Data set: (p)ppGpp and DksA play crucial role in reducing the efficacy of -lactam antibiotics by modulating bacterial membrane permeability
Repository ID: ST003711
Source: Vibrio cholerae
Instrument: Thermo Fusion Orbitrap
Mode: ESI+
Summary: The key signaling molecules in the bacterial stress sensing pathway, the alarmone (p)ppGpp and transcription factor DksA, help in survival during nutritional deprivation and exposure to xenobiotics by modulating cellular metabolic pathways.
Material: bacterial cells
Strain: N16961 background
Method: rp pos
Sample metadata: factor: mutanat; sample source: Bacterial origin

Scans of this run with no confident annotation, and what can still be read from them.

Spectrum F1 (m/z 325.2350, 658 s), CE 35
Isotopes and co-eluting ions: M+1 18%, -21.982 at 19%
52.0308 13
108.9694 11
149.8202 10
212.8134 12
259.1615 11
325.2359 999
Ion formula C17H34NaO4+; adduct and structure open. This ion alone may not settle the call.

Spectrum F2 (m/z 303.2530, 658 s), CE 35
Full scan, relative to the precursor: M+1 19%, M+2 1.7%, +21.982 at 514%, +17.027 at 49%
55.0545 134 C4H7+
57.0702 999 C4H9+
58.0654 191
63.0060 113
67.0544 310 C5H7+
69.0701 412 C5H9+
71.0130 120 C3H3O2+
71.0859 702 C5H11+
75.9186 121
81.0701 445 C6H9+
85.1016 589 C6H13+
93.0700 207 C7H9+
95.0860 639 C7H11+
97.0651 154 C6H9O+
97.1016 125 C7H13+
103.9263 123
107.0858 225 C8H11+
109.1016 294 C8H13+
121.1013 178 C9H13+
123.0809 122 C8H11O+
123.1171 179 C9H15+
133.1015 240 C10H13+
177.1643 126
179.8828 116
211.2063 174 C14H27O+ (C3H8O3 lost)
217.1957 201 C16H25+ (CH10O4 lost)
266.2247 136
285.2428 440 C17H33O3+ (H2O lost)
Ion C17H35O4+, likely [M+H]+ of C17H34O4; structure open. (p = 0.95)

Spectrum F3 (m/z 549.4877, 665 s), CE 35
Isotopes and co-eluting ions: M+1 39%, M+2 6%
55.0545 35 C4H7+
57.0702 124 C4H9+
67.0546 134 C5H7+
69.0702 152 C5H9+
71.0859 175 C5H11+
81.0703 178 C6H9+
83.0859 131 C6H11+
85.1016 99 C6H13+
93.0703 60 C7H9+
95.0859 242 C7H11+
97.1016 82 C7H13+
104.0398 34
107.0860 35 C8H11+
109.1016 109 C8H13+
121.1016 57 C9H13+
123.1173 54 C9H15+
135.1173 46 C10H15+
207.0721 68
237.1704 70
237.2223 39 C16H29O+
341.3065 32 C21H41O3+
343.2703 48
361.2803 34
370.3015 435
370.8029 217
399.2970 262
400.2996 60
549.4896 999 C35H65O4+ (precursor)
Best ion formula, uncertain: C35H65O4+. (p = 0.77)

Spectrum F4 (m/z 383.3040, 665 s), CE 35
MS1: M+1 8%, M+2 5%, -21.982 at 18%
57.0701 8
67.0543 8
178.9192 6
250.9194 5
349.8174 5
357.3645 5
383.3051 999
Best ion formula, uncertain: C21H42NaO4+. What was isolated is the M+2 isotope of that ion.

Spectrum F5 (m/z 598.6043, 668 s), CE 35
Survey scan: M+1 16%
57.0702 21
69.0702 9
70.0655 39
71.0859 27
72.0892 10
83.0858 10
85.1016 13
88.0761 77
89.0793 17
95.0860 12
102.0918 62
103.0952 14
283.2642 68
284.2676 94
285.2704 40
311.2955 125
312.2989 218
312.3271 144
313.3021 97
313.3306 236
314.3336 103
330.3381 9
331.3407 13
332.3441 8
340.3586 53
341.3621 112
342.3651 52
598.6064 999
Best ion formula, uncertain: C38H78NO3+. What was isolated is the M+2 isotope of that ion.

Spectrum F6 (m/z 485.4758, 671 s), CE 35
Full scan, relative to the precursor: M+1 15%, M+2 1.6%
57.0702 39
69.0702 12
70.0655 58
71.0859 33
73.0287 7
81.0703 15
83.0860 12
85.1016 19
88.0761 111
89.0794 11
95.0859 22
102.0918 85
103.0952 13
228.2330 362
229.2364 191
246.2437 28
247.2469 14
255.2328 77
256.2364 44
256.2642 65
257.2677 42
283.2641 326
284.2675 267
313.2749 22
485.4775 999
Ion formula C30H62NO3+; adduct and structure open. What was isolated is the M+1 isotope of that ion. (p = 0.95)

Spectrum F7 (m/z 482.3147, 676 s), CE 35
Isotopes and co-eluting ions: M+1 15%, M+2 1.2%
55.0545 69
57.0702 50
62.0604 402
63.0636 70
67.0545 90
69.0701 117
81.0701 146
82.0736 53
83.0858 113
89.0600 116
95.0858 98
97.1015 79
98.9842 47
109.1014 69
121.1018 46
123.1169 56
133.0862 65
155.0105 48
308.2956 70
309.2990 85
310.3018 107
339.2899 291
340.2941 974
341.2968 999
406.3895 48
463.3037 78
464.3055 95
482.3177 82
Losses from the precursor: C2H8NO4P to 341.2968. Fragments with one fitting formula: 133.0862 C6H13O3+, 123.1169 C9H15+, 109.1014 C8H13+, 97.1015 C7H13+, 95.0858 C7H11+, 89.0600 C4H9O2+, 83.0858 C6H11+, 81.0701 C6H9+, 69.0701 C5H9+, 67.0545 C5H7+, 62.0604 C2H8NO+, 55.0545 C4H7+.

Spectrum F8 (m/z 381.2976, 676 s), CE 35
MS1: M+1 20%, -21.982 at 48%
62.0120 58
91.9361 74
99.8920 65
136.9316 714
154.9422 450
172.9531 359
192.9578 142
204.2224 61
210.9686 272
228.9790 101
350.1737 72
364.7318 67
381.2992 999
Ion formula C21H42NaO4+; adduct and structure open. A better scan would help confirm this. Some main peaks are unassigned, so the spectrum may be mixed.

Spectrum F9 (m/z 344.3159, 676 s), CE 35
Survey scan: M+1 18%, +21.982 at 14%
57.0701 52 C4H9+
70.0655 185 C4H8N+
71.0859 27
88.0762 505 C4H10NO+
106.0867 999 C4H12NO2+
146.8095 20
180.1961 25
225.1605 21
241.2364 34
283.2639 130 C18H35O2+ (C2H7NO lost)
309.1298 24
336.7294 25
344.3170 172 C20H42NO3+ (precursor)
Likely N,N-bis(2-hydroxyethyl)hexadecanamide, CCCCCCCCCCCCCCCC(=O)N(CCO)CCO or a close isomer (C20H41NO3, [M+H]+). (p = 0.76).
Possible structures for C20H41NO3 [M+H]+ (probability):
- N,N-bis(2-hydroxyethyl)hexadecanamide, CCCCCCCCCCCCCCCC(=O)N(CCO)CCO, p=0.76
- other, p=0.24

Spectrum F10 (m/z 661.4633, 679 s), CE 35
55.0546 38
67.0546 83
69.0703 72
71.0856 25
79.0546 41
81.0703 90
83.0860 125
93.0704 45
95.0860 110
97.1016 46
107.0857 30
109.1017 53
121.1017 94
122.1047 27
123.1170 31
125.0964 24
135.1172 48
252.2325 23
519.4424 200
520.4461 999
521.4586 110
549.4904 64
Ion formula C35H67NO8P+; adduct and structure open. What was isolated is the M+1 isotope of that ion.

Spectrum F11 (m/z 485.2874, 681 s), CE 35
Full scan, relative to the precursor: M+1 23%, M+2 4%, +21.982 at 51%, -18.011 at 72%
57.0702 93 C4H9+
69.0702 36
71.0859 97 C5H11+
81.0703 49 C6H9+
83.0860 29
85.1016 54 C6H13+
88.0761 34
95.0860 74 C7H11+
97.1017 22
98.9846 79 H4O4P+
102.0918 23
109.1016 27
155.0109 95 C3H8O5P+
200.2016 118
201.2047 40
311.2954 122 C20H39O2+
312.2991 69
313.2747 999 C19H37O3+
393.2418 24
449.2675 102 C22H42O7P+ (2 H2O lost)
A weak lead: LPG 16:0, C22H45O9P, [M+H]+. (p = 0.68)

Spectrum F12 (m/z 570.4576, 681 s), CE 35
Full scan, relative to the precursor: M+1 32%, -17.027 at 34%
57.0702 101 C4H9+
69.0702 44 C5H9+
70.0655 147
71.0859 107 C5H11+
81.0702 48 C6H9+
85.1016 51 C6H13+
87.0445 51 C4H7O2+
88.0761 274
89.0601 971 C4H9O2+
95.0860 51 C7H11+
102.0918 213
133.0864 604 C6H13O3+
177.1127 195 C8H17O4+
221.1391 41 C10H21O5+
283.2641 804 C18H35O2+
284.2675 892
284.2940 128
285.2709 154
285.2988 154
311.2951 99 C20H39O2+
312.2991 148
312.3271 760 C20H42NO+
313.3305 999
314.3339 197
327.2026 45 C14H31O8+
330.3376 47 C20H44NO2+
331.3407 79
371.2289 873 C16H35O9+
Best ion formula, uncertain: C29H64NO9+. (p = 0.74)

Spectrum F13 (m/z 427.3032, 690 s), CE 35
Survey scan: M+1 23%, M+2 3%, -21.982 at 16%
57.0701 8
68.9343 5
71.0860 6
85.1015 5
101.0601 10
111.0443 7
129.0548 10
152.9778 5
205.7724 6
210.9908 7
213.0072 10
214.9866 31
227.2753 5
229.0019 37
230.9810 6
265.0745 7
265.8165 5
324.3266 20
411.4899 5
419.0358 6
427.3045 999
Ion formula C22H44NaO6+; adduct and structure open. This ion alone may not settle the call.

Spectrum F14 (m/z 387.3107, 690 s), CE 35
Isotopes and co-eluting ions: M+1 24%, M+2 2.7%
50.0112 146
57.0338 999 C3H5O+
57.0701 712 C4H9+
58.0315 149
67.0544 346 C5H7+
69.0702 393 C5H9+
71.0857 635 C5H11+
73.0470 296
75.0444 816 C3H7O2+
81.0701 526 C6H9+
81.9414 202
83.0859 369 C6H11+
85.1014 440 C6H13+
95.0858 612 C7H11+
97.1015 461 C7H13+
109.1014 398 C8H13+
131.0705 280 C6H11O3+
149.9843 177
150.0045 216
150.0134 182
156.9754 213
182.0064 244
190.8177 177
239.2374 288 C16H31O+
246.1717 187
263.2028 165
283.1872 164
355.0723 338
Ion C22H43O5+, likely [M+H]+ of C22H42O5; structure open. (p = 0.81)

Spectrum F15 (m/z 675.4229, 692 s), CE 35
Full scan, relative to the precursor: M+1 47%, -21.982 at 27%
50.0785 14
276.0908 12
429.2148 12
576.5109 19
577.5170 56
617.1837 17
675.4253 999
Best ion formula, uncertain: C40H60NaO7+. This ion alone may not settle the call.

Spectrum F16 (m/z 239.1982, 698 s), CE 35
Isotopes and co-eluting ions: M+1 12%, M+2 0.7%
55.0544 181 C4H7+
57.0702 949 C4H9+
67.0544 504 C5H7+
71.0858 477 C5H11+
81.0701 396 C6H9+
83.0856 155 C6H11+
85.1015 183 C6H13+
95.0858 467 C7H11+
109.1014 208 C8H13+
133.8797 129
169.0583 140
218.8636 140
239.1986 999 C13H28NaO2+ (precursor)
Best ion formula, uncertain: C13H28NaO2+. (p = 0.60).
Possible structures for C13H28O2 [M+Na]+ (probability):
- 2-undecoxyethanol, CCCCCCCCCCCOCCO, p=0.18
- other, p=0.82

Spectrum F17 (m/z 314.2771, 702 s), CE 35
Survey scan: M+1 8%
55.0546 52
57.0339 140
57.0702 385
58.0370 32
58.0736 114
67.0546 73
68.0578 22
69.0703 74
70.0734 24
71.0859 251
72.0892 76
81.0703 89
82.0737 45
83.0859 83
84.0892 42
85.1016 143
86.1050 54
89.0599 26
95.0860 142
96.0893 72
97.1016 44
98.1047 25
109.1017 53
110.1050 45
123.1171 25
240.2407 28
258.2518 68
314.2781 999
Ion formula C19H37O3+; adduct and structure open. What was isolated is the M+1 isotope of that ion. (p = 0.94)

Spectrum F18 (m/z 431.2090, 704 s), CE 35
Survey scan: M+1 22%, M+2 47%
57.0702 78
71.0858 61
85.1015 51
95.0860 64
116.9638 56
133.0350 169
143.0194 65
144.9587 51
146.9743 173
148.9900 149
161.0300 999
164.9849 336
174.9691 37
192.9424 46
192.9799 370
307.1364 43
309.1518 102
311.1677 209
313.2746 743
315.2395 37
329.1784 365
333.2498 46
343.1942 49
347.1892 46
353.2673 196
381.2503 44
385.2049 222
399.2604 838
Losses from the precursor: CH2O2 to 385.2049. Fragments with one fitting formula: 95.0860 C7H11+, 85.1015 C6H13+, 71.0858 C5H11+, 57.0702 C4H9+.

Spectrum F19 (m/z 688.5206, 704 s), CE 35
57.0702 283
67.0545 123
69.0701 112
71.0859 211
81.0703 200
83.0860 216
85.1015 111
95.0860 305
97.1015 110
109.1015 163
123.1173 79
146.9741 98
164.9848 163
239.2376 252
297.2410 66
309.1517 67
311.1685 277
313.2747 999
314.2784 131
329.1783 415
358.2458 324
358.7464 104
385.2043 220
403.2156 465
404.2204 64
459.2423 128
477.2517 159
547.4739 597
Fragments with one fitting formula: 123.1173 C9H15+, 109.1015 C8H13+, 97.1015 C7H13+, 95.0860 C7H11+, 85.1015 C6H13+, 83.0860 C6H11+, 81.0703 C6H9+, 71.0859 C5H11+, 69.0701 C5H9+, 67.0545 C5H7+, 57.0702 C4H9+. The spectrum may be mixed.
